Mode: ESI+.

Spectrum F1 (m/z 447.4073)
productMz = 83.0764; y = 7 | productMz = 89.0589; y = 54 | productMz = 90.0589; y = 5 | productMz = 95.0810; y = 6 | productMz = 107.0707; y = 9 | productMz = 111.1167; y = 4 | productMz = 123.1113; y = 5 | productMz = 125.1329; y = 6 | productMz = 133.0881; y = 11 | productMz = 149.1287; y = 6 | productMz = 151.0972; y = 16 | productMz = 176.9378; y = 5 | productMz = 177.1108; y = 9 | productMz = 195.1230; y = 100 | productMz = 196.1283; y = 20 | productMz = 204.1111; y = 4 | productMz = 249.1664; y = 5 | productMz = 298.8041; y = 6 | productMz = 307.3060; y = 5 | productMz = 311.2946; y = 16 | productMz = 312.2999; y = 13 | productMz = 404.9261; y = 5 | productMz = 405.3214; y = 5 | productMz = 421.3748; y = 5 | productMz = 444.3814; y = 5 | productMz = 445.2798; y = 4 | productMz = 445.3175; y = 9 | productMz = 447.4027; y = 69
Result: Best ion formula, uncertain: C26H55O5+. This scan alone may not settle the call. (p = 0.72). RT = 512 s.
Possible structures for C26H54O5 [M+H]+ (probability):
- 2-[2-[2-(2-octadecoxyethoxy)ethoxy]ethoxy]ethanol, CCCCCCCCCCCCCCCCCCOCCOCCOCCOCCO: 24%
- 1-[2-[2-[2-(2-octoxyethoxy)ethoxy]ethoxy]ethoxy]decane, CCCCCCCCCCOCCOCCOCCOCCOCCCCCCCC: 3%
- not listed: 73%
Annotated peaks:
- 107.0707 = C4H11O3+
- 111.1167 = C8H15+
- 125.1329 = C9H17+
- 195.1230 = C8H19O5+
- 447.4027 = C26H55O5+ precursor

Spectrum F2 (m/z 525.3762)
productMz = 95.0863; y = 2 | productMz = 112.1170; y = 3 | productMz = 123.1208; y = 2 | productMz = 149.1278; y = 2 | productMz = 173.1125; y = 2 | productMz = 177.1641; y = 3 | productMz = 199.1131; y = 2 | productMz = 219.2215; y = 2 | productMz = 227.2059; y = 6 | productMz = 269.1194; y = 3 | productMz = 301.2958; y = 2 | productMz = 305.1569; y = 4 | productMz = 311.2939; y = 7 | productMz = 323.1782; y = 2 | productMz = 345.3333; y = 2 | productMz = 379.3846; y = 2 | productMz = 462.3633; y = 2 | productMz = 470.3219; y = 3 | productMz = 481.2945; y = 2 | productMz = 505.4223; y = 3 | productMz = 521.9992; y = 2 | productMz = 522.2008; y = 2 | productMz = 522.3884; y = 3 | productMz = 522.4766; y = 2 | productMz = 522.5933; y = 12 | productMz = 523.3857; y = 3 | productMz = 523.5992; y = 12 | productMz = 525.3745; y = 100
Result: Small ions: 149.1278 C6H17N2O2+, 95.0863 C7H11+. RT = 512 s

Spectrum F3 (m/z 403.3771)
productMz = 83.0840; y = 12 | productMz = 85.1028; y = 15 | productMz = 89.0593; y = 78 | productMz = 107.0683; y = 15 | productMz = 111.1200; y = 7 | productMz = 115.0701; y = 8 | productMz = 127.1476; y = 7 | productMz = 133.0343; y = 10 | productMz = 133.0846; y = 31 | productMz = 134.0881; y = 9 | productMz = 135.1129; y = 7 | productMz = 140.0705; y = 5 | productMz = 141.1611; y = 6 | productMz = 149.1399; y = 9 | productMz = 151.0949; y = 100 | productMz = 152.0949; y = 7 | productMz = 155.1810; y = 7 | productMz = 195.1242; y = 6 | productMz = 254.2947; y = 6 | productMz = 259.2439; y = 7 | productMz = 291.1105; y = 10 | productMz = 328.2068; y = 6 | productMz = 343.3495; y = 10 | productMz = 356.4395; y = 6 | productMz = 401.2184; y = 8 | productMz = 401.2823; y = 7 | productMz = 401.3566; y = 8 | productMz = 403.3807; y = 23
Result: Composition C24H51O4+; not identified further. This scan alone may not settle the call. Some main peaks are unassigned, so the spectrum may be mixed. RT = 513 s

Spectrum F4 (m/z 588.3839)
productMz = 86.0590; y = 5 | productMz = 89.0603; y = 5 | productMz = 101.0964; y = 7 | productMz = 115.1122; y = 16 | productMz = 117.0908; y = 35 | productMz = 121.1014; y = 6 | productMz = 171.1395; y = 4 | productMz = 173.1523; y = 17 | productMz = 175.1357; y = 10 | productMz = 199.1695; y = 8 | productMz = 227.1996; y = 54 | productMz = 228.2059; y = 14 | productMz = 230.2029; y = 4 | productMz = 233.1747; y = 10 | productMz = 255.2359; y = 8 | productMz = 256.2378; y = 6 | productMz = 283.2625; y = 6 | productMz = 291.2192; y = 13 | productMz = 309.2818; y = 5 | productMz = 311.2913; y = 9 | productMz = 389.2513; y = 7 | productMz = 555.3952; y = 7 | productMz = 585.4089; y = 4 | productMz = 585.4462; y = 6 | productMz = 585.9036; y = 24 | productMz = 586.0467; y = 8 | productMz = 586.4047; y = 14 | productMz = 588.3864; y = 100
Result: Small ions: 121.1014 C9H13+, 115.1122 C7H15O+, 101.0964 C6H13O+, 89.0603 C4H9O2+, 86.0590 C4H8NO+. RT = 514 s

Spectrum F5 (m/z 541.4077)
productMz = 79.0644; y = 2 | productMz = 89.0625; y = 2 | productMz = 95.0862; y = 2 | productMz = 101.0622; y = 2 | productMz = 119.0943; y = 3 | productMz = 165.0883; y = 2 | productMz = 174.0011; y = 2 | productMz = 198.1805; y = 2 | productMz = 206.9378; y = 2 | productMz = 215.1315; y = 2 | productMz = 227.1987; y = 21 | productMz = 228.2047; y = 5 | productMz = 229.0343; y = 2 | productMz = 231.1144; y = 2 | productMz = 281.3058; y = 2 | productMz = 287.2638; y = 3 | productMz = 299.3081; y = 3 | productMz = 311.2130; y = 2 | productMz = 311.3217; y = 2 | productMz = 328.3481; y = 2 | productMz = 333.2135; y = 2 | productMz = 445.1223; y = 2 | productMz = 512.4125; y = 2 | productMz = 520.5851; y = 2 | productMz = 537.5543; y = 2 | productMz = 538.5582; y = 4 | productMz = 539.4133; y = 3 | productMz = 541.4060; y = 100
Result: Small ions: 95.0862 C7H11+. RT = 515 s

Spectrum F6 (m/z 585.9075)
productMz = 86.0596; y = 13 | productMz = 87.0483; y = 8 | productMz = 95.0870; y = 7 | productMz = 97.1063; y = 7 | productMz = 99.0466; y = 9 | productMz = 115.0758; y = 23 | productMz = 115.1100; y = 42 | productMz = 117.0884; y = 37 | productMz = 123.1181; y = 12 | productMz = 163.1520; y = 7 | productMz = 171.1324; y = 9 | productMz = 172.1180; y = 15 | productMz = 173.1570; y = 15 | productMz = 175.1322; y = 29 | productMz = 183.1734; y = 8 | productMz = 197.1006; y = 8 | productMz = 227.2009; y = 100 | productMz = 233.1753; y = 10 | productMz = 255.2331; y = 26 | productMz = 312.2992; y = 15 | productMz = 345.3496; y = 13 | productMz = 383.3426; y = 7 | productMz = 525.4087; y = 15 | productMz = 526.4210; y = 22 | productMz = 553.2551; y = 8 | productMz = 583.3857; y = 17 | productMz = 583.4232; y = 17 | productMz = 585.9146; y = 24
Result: Small ions: 172.1180 C6H14N5O+, 115.0758 C6H11O2+, 86.0596 C4H8NO+. RT = 515 s

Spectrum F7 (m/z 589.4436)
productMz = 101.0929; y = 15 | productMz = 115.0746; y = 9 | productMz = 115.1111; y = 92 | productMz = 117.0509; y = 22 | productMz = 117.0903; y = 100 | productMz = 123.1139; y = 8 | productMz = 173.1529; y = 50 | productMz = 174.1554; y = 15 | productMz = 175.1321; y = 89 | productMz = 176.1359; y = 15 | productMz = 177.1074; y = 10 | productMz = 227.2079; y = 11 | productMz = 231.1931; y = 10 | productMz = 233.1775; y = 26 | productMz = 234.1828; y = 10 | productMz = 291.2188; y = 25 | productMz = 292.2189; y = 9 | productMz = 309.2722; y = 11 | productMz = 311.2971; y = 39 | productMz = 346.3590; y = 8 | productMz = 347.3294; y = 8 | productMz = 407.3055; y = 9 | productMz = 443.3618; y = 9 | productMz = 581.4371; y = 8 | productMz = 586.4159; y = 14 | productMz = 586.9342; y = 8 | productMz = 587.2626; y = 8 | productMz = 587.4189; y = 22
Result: Best ion formula, uncertain: C36H61O6+. This scan alone may not settle the call. (p = 0.76). RT = 517 s.
Annotated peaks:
- 115.0746 = C6H11O2+
- 115.1111 = C7H15O+
- 117.0903 = C6H13O2+
- 173.1529 = C10H21O2+
- 175.1321 = C9H19O3+
- 347.3294 = C24H43O+

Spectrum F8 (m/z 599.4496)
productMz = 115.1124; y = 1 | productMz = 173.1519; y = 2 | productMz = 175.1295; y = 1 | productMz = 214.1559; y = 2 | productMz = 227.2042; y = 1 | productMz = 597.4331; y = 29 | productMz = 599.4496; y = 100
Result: Best ion formula, uncertain: C32H64NaO8+. This ion alone may not settle the call. RT = 519 s

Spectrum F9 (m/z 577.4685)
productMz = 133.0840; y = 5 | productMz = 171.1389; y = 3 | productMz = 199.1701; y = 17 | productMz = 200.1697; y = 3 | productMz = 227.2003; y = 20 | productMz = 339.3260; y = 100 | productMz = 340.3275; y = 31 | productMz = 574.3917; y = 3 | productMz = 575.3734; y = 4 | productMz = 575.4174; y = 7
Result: Best ion formula, uncertain: C32H65O8+. This scan alone may not settle the call. (p = 0.81). RT = 519 s.
Possible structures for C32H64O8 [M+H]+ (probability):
- CCCCCCCCCCCCCCCCCC(=O)OCCCCOCCOCCOCCOCCOCCO: 10%
- CCCCCCCCC=CCCCCCCCCOCCOCCOCCOCCOCCOCCOCCO: 3%
- not listed: 87%
Annotated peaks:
- 199.1701 = C12H23O2+
- 227.2003 = C14H27O2+
- 339.3260 = C22H43O2+

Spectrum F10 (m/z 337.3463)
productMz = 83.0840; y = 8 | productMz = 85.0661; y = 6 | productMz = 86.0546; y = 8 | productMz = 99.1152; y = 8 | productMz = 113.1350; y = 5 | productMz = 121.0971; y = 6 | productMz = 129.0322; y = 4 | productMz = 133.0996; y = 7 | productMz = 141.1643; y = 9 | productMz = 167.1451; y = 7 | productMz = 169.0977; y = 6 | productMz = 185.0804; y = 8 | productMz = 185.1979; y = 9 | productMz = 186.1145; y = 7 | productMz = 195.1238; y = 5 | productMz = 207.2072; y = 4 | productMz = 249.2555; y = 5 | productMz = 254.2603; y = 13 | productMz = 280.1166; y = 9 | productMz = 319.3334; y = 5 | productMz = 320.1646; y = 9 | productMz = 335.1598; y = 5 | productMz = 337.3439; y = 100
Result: Best ion formula, uncertain: C23H45O+. This scan alone may not settle the call. RT = 519 s

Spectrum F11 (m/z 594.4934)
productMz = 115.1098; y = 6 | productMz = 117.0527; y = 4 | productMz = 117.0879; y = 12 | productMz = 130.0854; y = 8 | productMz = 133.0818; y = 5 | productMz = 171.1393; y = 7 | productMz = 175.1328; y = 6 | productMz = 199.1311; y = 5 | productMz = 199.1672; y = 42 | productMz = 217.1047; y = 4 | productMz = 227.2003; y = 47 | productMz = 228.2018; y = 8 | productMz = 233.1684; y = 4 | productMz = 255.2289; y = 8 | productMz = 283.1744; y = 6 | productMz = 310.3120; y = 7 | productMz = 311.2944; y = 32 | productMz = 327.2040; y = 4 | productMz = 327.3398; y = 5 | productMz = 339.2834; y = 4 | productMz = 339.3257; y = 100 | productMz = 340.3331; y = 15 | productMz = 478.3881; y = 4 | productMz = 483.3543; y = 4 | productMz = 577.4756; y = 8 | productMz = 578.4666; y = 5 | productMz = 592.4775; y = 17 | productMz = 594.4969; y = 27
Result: Best ion formula, uncertain: C32H68NO8+. This ion alone may not settle the call. Some main peaks are unassigned, so the spectrum may be mixed. RT = 520 s

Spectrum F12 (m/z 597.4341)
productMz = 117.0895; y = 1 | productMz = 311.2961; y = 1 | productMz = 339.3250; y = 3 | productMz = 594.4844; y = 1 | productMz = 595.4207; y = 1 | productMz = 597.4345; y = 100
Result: Best ion formula, uncertain: C32H62NaO8+. This ion alone may not settle the call. (p = 0.72). RT = 520 s.
Annotated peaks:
- 339.3250 = C22H43O2+
- 597.4345 = C32H62NaO8+ precursor

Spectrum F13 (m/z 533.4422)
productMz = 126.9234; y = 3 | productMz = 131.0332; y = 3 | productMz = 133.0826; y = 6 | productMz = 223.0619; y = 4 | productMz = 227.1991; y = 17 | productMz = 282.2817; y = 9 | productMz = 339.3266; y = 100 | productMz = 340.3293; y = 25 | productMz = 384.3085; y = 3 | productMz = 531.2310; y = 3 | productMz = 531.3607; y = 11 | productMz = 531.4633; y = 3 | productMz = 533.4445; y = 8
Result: Ion C30H61O7+, likely [M+H]+ of C30H60O7; structure open. This scan alone may not settle the call. (p = 0.91). RT = 520 s.
Possible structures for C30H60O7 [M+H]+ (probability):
- CCCCCCCCCCCCCCCCCCCC(=O)OCCOCCOCCOCCOCCO (in silico): 13%
- not listed: 87%
Annotated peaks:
- 227.1991 = C14H27O2+
- 339.3266 = C22H43O2+
- 533.4445 = C30H61O7+ precursor

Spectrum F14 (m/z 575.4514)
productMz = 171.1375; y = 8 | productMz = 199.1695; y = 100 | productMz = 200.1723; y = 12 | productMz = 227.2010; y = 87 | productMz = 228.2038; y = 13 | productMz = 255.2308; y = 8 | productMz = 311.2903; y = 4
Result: [M+H]+ of C32H62O8; probably CCCCCCCCCCCC(=O)OCCOCCOCCOCCOCCOC(=O)CCCCCCCCC or a near isomer. Class: Glycerolipids. (p = 0.71). RT = 521 s.
Possible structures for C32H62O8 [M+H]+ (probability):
- CCCCCCCCCCCC(=O)OCCOCCOCCOCCOCCOC(=O)CCCCCCCCC: 71%
- not listed: 29%
Annotated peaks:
- 171.1375 = C10H19O2+
- 199.1695 = C12H23O2+
- 227.2010 = C14H27O2+
- 255.2308 = C16H31O2+

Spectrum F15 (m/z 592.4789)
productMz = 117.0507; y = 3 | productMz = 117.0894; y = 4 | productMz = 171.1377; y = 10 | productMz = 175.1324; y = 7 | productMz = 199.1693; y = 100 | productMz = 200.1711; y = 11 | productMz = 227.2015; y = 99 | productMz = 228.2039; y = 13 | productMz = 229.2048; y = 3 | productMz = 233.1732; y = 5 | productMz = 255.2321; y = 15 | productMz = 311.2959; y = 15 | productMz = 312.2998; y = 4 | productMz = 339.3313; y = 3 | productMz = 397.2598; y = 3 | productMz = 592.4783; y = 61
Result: Best ion formula, uncertain: C32H66NO8+. This ion alone may not settle the call. (p = 0.76). RT = 521 s.
Annotated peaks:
- 171.1377 = C10H19O2+
- 175.1324 = C9H19O3+
- 199.1693 = C12H23O2+
- 227.2015 = C14H27O2+
- 233.1732 = C12H25O4+
- 255.2321 = C16H31O2+
- 592.4783 = C32H66NO8+ precursor

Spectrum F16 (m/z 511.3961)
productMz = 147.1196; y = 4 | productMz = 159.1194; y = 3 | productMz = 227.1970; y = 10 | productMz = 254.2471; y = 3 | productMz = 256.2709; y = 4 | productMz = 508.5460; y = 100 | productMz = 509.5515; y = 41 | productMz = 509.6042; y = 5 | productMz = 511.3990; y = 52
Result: Best ion formula, uncertain: C28H56NaO6+. This scan alone may not settle the call. Some main peaks are unassigned, so the spectrum may be mixed. RT = 522 s

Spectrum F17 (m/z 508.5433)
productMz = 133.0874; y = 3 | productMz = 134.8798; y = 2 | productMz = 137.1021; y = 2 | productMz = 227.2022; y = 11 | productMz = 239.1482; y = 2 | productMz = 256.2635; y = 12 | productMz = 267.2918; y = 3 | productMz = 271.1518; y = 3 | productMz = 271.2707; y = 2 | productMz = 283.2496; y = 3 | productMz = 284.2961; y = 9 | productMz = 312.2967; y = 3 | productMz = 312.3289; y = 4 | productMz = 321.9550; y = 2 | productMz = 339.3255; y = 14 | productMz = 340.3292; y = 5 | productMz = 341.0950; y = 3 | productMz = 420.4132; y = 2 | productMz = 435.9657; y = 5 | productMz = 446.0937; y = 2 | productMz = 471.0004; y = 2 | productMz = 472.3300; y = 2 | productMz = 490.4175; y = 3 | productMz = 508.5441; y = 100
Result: Best ion formula, uncertain: C34H70NO+. This scan alone may not settle the call. RT = 522 s

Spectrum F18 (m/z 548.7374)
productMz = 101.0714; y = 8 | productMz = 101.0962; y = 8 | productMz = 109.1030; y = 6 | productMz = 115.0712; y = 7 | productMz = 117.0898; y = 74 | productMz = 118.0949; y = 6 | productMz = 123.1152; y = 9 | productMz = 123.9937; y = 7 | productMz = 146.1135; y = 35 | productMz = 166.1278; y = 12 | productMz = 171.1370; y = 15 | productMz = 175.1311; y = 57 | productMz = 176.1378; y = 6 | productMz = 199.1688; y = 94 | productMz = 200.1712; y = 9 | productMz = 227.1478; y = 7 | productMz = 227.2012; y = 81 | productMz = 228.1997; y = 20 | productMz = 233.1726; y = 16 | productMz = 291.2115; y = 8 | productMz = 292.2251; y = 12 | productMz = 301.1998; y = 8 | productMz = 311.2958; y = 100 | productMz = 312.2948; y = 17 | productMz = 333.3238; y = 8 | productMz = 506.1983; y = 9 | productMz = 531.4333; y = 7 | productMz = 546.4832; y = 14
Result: Small ions: 101.0962 C6H13O+, 101.0714 C4H9N2O+. RT = 525 s

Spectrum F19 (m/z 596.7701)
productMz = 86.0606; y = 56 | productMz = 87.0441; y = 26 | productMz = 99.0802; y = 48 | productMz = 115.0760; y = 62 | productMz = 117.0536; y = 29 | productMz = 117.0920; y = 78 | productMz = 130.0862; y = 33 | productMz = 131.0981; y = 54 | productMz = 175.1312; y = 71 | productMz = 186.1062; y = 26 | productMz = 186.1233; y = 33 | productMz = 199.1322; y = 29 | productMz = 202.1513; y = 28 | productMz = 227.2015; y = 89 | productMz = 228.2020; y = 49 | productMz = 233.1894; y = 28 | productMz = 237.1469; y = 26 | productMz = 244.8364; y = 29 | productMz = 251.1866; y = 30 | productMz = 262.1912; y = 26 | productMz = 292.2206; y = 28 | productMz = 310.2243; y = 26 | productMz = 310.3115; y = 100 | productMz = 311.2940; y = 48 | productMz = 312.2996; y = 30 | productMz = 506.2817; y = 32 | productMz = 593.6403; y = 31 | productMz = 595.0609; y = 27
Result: Small ions: 117.0536 C5H9O3+, 115.0760 C6H11O2+, 87.0441 C4H7O2+, 86.0606 C4H8NO+. RT = 525 s

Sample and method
Organism: Homo sapiens
MS platform: maXis
Study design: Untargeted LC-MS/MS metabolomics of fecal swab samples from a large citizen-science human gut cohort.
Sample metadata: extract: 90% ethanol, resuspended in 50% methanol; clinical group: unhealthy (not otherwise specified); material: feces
Study: AmericanGut3K dataset
